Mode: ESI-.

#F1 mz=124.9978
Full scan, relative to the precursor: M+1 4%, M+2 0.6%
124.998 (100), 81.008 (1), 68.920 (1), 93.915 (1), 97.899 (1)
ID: Reads as inorganic or metal-containing ion. (p = 0.65). RT 14.5 min. Collision energy 35.

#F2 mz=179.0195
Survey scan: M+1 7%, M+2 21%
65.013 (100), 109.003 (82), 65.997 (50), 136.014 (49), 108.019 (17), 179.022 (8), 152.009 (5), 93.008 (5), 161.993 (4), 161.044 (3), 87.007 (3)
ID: Losses from the precursor: HNCO to 136.014. Small ions: 108.019 C4H2N3O-. No formula scored well. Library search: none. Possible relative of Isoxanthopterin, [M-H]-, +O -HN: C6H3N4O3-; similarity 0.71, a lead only. RT 14.5 min. Collision energy 35.

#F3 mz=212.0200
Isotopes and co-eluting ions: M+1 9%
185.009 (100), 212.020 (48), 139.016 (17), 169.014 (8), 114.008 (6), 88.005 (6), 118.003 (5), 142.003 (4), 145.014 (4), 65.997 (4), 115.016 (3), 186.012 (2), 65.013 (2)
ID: Losses from the precursor: HCN to 185.009. Tentative formulas, best first: C8H6NO6- (score 0.95, explains 58%). Top candidate: [M-H]- of C8H7NO6. Assuming C8H6NO6-: fragments: 185.009 C7H5O6-, 169.014 C7H5O5-, 88.005 C2H2NO3-. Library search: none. RT 14.6 min. Collision energy 35.

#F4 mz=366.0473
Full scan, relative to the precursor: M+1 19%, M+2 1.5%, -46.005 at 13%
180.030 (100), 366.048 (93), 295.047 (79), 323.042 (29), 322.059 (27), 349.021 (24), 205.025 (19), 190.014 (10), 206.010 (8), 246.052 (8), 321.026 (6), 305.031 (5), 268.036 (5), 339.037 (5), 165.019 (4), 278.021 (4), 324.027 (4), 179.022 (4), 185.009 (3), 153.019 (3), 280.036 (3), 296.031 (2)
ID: Losses from the precursor: NH3 to 349.021, HNCO to 323.042, CO2 to 322.059, C6H8O6 to 190.014. Tentative formulas, best first: C15H13ClN3O6- (score 0.12, explains 100%). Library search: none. RT 14.6 min. Collision energy 35.

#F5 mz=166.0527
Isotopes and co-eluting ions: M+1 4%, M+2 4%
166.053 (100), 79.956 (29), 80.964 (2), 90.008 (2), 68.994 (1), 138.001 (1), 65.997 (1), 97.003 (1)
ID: Tentative formulas, best first: C5H12NO3S- (score 0.56, explains 66%). Top candidate: [M-H]- of C5H13NO3S. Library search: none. RT 14.7 min. Collision energy 35.

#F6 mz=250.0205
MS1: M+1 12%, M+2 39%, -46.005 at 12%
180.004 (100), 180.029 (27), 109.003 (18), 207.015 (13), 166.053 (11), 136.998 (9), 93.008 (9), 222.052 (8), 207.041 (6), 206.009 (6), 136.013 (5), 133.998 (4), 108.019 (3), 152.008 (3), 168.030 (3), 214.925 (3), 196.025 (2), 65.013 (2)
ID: Losses from the precursor: HNCO to 207.015, C2H8NO4P to 109.003. No formula scored well. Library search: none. RT 14.8 min. Collision energy 35.

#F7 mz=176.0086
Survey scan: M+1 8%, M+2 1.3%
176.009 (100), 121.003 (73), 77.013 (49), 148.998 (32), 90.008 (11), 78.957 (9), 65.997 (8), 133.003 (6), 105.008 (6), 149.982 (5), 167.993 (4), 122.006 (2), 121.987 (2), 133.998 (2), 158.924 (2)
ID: Losses from the precursor: HCN to 148.998, C3H2O3 to 90.008. No formula scored well. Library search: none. RT 14.9 min. Collision energy 35.

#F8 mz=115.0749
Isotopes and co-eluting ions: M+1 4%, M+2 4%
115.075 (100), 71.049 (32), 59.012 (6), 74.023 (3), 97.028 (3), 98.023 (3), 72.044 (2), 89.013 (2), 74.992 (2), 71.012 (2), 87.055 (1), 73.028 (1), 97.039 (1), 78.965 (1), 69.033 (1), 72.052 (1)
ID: Losses from the precursor: C4H8 to 59.012. Small ions: 72.044 C3H6NO-, 71.012 C3H3O2-, 59.012 C2H3O2-. No formula scored well. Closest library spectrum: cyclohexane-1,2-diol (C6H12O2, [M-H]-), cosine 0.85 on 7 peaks; too weak to name it. RT 15.0 min. Collision energy 35.

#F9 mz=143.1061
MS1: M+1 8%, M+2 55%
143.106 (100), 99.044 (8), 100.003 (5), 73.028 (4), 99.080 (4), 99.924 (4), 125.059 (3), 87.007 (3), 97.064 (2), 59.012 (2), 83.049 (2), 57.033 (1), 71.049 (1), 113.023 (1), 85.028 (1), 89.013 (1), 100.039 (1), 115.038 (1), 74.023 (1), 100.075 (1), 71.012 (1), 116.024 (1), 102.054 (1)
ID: Losses from the precursor: C2H6O to 97.064. Small ions: 73.028 C3H5O2-, 71.012 C3H3O2-, 59.012 C2H3O2-, 57.033 C3H5O-. No formula scored well. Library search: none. RT 15.0 min. Collision energy 35.

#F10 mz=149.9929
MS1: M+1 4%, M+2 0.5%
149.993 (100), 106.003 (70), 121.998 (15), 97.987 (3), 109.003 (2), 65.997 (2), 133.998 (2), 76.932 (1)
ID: Losses from the precursor: CO to 121.998, CO2 to 106.003. No formula scored well. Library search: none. RT 15.1 min. Collision energy 35.

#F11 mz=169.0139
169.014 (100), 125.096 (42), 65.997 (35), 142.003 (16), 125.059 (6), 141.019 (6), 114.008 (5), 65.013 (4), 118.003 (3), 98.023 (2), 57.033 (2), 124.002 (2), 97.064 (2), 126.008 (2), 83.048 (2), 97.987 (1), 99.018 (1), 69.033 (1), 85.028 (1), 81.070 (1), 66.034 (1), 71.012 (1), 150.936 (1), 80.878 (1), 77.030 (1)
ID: Probably not a sample metabolite as such: magnesium adduct ion, MgC7H3N3O-. (p = 0.65) The spectrum may be mixed. RT 15.1 min. Collision energy 35.

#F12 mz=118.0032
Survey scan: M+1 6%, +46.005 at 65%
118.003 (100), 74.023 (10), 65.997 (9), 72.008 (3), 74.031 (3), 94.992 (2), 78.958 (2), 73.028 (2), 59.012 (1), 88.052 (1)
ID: No formula scored well. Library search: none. RT 15.1 min. Collision energy 35.

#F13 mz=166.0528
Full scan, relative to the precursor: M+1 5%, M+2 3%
166.053 (100, C5H12NO3S- precursor), 79.956 (31), 80.964 (3, HO3S- (C5H11N lost)), 90.008 (2), 68.994 (1), 138.001 (1), 97.003 (1)
ID: C5H12NO3S-; most likely C5H13NO3S as [M-H]-. No structure assigned. This scan alone may not settle the call. (p = 0.76). RT 15.1 min. Collision energy 35.
Possible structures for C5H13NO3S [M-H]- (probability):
  5-aminopentane-1-sulfonic acid, NCCCCCS(=O)(=O)O (0.06)
  2-(propylamino)ethanesulfonic acid, CCCNCCS(=O)(=O)O (0.04)
  2-methyl-1-(methylamino)propane-1-sulfonic acid, CNC(C(C)C)S(=O)(=O)O (0.03)
  3-amino-2-methylbutane-2-sulfonic acid, CC(N)C(C)(C)S(=O)(=O)O (0.03)
  none of these (0.84)

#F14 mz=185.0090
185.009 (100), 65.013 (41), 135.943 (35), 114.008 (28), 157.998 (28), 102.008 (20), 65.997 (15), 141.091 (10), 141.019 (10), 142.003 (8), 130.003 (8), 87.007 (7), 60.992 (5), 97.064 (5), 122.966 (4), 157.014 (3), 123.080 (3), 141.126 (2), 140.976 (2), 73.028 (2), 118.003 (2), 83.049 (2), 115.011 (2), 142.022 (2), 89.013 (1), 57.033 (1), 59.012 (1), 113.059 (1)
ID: Losses from the precursor: HCN to 157.998. Small ions: 87.007 C3H3O3-, 73.028 C3H5O2-. No formula scored well. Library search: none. The spectrum may be mixed. RT 15.1 min. Collision energy 35.

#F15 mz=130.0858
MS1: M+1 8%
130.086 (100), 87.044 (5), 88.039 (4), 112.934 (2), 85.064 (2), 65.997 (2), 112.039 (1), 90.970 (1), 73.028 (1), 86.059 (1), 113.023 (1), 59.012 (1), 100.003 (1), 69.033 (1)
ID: Losses from the precursor: C3H6 to 88.039, CH3NO to 85.064. Small ions: 88.039 C3H6NO2-, 87.044 C4H7O2-, 73.028 C3H5O2-, 59.012 C2H3O2-. No formula scored well. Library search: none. RT 15.2 min. Collision energy 35.

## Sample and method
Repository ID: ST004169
